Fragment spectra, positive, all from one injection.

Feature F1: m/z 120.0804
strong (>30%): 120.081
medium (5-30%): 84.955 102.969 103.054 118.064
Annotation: Ion formula C8H10N+; adduct and structure open. RT = 48 s

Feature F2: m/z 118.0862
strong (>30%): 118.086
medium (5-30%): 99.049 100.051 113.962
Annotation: Best ion formula, uncertain: C5H12NO2+. RT = 50 s

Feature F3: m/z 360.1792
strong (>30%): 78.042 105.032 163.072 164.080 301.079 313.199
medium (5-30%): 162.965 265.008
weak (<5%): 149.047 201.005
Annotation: Best ion formula, uncertain: C20H26NO5+. A better scan would help confirm this. Some main peaks are unassigned, so the spectrum may be mixed. RT = 53 s

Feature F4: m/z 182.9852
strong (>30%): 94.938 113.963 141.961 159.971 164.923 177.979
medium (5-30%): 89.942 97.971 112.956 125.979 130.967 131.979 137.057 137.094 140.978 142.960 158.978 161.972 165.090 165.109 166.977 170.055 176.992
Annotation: Reads as inorganic or metal-containing ion. A better scan would help confirm this. Estimated probability 0.77. RT = 56 s

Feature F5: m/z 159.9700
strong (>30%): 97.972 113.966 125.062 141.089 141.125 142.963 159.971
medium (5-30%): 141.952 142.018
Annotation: Best ion formula, uncertain: C4H2NO4S+. A better scan would help confirm this. Some main peaks are unassigned, so the spectrum may be mixed. RT = 57 s

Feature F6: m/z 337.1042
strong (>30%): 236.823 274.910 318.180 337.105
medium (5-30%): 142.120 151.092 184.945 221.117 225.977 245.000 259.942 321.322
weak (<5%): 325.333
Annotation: Best ion formula, uncertain: C18H18NaO5+. Another ion of the same compound would help confirm this. Some main peaks are unassigned, so the spectrum may be mixed. RT = 62 s

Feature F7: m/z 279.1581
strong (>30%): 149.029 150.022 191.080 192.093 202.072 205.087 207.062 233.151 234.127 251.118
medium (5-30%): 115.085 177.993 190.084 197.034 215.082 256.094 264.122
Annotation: Ion formula C16H23O4+; adduct and structure open. A better scan would help confirm this. Some main peaks are unassigned, so the spectrum may be mixed. RT = 64 s

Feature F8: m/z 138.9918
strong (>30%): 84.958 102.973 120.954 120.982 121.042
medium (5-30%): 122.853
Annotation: Likely calcium adduct ion: CaCH7O5+. Estimated probability 0.79. RT = 65 s

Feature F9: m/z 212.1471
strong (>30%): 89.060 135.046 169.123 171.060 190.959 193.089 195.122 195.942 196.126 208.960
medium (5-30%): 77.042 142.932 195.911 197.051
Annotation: Precursor loses NH3 to 195.122. RT = 71 s

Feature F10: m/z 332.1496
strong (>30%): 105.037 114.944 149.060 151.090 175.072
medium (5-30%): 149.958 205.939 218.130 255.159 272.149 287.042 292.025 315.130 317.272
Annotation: Best ion formula, uncertain: C18H22NO5+. A better scan would help confirm this. Some main peaks are unassigned, so the spectrum may be mixed. RT = 72 s

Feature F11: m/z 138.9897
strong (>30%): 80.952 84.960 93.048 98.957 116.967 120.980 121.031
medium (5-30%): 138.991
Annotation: Reads as inorganic or metal-containing ion. Estimated probability 0.80. RT = 75 s

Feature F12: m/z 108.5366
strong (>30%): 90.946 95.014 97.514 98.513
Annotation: Reads as inorganic or metal-containing ion. A better scan would help confirm this. Estimated probability 0.75. RT = 77 s

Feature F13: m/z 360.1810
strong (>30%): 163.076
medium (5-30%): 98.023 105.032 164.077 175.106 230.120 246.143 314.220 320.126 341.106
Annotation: Likely Di(propylene glycol) dibenzoate, CC(COCC(C)OC(=O)c1ccccc1)OC(=O)c1ccccc1 or a close isomer (C20H22O5, [M+NH4]+). Class: Benzene and substituted derivatives. A better scan would help confirm this. Estimated probability 0.72. RT = 82 s.
Peaks:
  105.032 = C7H5O+
  163.076 = C10H11O2+
Chance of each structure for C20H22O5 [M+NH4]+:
  Di(propylene glycol) dibenzoate, CC(COCC(C)OC(=O)c1ccccc1)OC(=O)c1ccccc1: 0.41
  2-(2-benzoyloxypropoxy)propyl benzoate, CC(COC(=O)c1ccccc1)OCC(C)OC(=O)c1ccccc1: 0.15
  2-(1-benzoyloxypropan-2-yloxy)propyl benzoate, CC(COC(=O)c1ccccc1)OC(C)COC(=O)c1ccccc1: 0.07
  3-(3-benzoyloxypropoxy)propyl benzoate, O=C(OCCCOCCCOC(=O)c1ccccc1)c1ccccc1: 0.05
  none of these: 0.32

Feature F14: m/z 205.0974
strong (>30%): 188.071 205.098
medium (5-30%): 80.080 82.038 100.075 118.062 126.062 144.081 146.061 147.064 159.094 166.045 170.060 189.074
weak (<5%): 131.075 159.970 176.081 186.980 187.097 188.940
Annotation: Likely Tryptophan, NC(Cc1c[nH]c2ccccc12)C(=O)O (C11H12N2O2, [M+H]+). Class: Indoles and derivatives. A better scan would help confirm this. Estimated probability 0.72. RT = 83 s.
Peaks:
  100.075 = C5H10NO+
  144.081 = C10H10N+ (CH3NO2 lost)
  146.061 = C9H8NO+ (C2H5NO lost)
  170.060 = C11H8NO+ (H2O + NH3 lost)
  188.071 = C11H10NO2+ (NH3 lost)
  205.098 = C11H13N2O2+ precursor
Chance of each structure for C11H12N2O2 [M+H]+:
  Tryptophan, NC(Cc1c[nH]c2ccccc12)C(=O)O: 0.72
  none of these: 0.28

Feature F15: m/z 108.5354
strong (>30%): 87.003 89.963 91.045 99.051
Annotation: Reads as inorganic or metal-containing ion. A better scan would help confirm this. Estimated probability 0.76. RT = 84 s

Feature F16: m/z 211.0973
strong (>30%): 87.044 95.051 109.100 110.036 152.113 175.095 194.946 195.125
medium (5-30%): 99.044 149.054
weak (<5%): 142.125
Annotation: Best ion formula, uncertain: C11H15O4+. RT = 85 s

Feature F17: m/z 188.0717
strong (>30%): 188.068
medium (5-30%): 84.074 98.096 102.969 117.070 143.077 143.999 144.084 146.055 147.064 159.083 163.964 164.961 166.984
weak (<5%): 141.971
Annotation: Small ions: 117.070 C9H9+, 98.096 C6H12N+. RT = 86 s

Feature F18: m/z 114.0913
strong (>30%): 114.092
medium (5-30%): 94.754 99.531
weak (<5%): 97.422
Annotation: Ion formula C6H12NO+; adduct and structure open. A better scan would help confirm this. RT = 89 s

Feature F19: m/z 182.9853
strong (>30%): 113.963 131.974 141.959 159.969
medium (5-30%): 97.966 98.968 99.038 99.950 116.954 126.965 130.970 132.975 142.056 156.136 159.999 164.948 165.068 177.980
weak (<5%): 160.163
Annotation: Reads as inorganic or metal-containing ion. A better scan would help confirm this. Estimated probability 0.78. RT = 92 s

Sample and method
Organism or sample type: Homo sapiens
Mass spectrometer: maXis
Sample metadata: treatment: personal products resumed; method: C18 positive ESI, maXis Q-TOF; time: week 9; clinical group: healthy; material: skin swab, Foot
Project: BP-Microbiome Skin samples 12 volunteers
